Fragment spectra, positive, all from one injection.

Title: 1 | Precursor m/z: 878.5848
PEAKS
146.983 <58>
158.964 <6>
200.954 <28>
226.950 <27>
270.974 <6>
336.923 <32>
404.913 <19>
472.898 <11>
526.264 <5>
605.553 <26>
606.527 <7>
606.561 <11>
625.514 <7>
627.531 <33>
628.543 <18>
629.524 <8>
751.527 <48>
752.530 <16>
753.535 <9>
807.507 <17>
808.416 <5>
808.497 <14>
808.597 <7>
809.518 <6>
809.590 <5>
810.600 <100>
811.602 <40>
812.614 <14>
Tentative composition C47H86NNaO10P+. Another ion of the same compound would help confirm this. Retention 12.2 min.

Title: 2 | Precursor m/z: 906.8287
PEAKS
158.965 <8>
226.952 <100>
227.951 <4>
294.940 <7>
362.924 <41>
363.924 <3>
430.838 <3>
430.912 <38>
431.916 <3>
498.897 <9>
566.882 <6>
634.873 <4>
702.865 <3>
Likely salt cluster ion: C13H13O26Na14+. Retention 12.2 min.

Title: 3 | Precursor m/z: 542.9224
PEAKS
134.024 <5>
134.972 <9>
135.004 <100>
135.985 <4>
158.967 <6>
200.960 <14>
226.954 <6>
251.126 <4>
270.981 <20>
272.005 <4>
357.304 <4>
Likely inorganic or metal-containing ion. This scan alone may not settle the call. Retention 12.0 min.

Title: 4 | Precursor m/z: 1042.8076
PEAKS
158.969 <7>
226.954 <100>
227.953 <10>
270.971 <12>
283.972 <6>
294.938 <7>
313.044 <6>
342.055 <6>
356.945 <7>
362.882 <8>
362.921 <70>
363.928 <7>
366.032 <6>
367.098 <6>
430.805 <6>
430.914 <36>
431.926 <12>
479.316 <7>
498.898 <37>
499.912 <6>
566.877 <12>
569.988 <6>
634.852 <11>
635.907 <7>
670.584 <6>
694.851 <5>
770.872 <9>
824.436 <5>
Likely salt cluster ion: C15H11O26F6Na14+. Retention 11.4 min.

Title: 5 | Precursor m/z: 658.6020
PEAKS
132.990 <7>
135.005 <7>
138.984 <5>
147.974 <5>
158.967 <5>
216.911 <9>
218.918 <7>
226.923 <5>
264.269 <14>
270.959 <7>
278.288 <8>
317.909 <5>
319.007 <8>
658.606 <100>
Tentative composition C41H81NNaO3+. Another ion of the same compound would help confirm this. Retention 12.1 min.

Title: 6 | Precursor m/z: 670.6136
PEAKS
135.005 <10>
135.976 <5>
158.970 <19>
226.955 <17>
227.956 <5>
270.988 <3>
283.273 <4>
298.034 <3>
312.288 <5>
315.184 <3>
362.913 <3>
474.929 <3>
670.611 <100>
Tentative composition C44H80NO3+. This scan alone may not settle the call. Retention 11.4 min.

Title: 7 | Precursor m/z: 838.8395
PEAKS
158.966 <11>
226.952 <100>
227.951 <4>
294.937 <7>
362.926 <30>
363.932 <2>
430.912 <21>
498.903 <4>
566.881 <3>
Likely salt cluster ion: C12H8O20F6Na11+. Retention 12.2 min.

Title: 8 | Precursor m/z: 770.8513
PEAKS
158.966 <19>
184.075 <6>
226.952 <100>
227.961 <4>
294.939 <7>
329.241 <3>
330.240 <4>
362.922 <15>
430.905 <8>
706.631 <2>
Likely salt cluster ion: C11H7O18F6Na10+. Retention 11.8 min.

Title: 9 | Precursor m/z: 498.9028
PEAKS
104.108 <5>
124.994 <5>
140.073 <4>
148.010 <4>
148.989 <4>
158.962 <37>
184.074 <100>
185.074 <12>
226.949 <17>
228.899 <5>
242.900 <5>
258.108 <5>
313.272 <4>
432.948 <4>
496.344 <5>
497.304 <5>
Likely inorganic or metal-containing ion. This scan alone may not settle the call. Retention 12.3 min.

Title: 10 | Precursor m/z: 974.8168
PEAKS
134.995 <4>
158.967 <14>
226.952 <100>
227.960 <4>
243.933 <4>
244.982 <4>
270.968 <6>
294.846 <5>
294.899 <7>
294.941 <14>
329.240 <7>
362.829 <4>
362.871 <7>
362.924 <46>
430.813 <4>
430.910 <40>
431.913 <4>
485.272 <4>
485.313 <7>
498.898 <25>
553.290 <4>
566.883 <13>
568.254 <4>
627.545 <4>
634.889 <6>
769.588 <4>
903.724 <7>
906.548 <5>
Tentative composition C63H108NO6+. This scan alone may not settle the call. Some main peaks are unassigned, so the spectrum may be mixed. Retention 11.9 min.

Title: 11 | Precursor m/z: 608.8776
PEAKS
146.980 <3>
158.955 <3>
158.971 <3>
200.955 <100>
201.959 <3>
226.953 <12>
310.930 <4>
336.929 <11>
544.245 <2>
Likely inorganic or metal-containing ion. Retention 12.3 min.

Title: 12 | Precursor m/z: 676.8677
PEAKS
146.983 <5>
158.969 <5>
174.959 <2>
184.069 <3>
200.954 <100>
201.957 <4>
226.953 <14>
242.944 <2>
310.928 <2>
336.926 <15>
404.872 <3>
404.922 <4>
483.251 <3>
Likely inorganic or metal-containing ion. Retention 12.3 min.

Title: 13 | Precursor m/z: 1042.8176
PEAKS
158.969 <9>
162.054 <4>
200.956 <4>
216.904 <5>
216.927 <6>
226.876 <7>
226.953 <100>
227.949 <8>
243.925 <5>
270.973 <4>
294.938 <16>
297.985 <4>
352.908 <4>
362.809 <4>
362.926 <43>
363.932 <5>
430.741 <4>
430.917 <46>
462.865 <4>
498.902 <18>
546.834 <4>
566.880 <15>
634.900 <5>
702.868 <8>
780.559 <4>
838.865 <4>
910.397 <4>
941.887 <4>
Likely salt cluster ion: C15H11O26F6Na14+. Retention 12.1 min.

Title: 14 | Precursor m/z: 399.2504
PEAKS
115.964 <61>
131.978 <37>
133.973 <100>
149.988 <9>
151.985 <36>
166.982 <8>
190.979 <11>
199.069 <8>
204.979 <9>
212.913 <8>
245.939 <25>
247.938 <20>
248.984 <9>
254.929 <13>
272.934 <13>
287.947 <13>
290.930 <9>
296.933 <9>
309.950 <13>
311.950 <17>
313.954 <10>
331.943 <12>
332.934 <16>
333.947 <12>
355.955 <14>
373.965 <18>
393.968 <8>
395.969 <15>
Tentative composition C18H40O7P+. This scan alone may not settle the call. Some main peaks are unassigned, so the spectrum may be mixed. Retention 12.6 min.

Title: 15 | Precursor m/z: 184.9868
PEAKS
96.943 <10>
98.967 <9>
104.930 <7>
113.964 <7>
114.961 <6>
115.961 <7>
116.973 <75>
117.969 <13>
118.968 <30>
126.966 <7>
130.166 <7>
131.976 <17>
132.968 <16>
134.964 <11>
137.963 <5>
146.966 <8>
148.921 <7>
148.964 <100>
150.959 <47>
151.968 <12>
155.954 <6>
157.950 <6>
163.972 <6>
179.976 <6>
Likely inorganic or metal-containing ion. Retention 12.4 min.

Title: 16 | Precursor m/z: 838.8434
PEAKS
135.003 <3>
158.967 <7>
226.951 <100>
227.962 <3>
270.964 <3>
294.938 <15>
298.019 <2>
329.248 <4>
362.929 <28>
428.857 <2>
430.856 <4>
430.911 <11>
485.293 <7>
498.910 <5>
Likely salt cluster ion: C12H8O20F6Na11+. Retention 11.8 min.

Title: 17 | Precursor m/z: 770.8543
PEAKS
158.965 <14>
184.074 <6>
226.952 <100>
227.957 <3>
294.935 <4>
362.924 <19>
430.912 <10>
Likely salt cluster ion: C11H7O18F6Na10+. This scan alone may not settle the call. Retention 12.2 min.

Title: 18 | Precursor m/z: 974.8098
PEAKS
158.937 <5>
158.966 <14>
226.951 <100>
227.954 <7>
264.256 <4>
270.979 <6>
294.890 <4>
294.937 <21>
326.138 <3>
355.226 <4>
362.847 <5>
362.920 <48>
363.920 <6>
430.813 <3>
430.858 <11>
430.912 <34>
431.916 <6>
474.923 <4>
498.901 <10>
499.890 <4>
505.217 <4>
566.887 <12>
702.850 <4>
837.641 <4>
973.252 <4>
Tentative composition C63H108NO6+. This scan alone may not settle the call. Some main peaks are unassigned, so the spectrum may be mixed. Retention 11.3 min.

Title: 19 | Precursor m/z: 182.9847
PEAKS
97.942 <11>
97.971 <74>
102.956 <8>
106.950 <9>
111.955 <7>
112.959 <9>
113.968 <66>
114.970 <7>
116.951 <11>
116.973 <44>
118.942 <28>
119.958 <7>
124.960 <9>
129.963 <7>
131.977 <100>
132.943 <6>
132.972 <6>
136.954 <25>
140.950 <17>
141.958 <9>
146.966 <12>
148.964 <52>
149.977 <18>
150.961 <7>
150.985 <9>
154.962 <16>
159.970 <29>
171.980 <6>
Likely inorganic or metal-containing ion. Retention 12.6 min.

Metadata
Source given for the study: animalia
Instrument: maXis
Preparation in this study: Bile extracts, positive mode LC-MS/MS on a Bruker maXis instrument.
Method: positive mode LC-MS/MS, maXis
Material: bile
Title: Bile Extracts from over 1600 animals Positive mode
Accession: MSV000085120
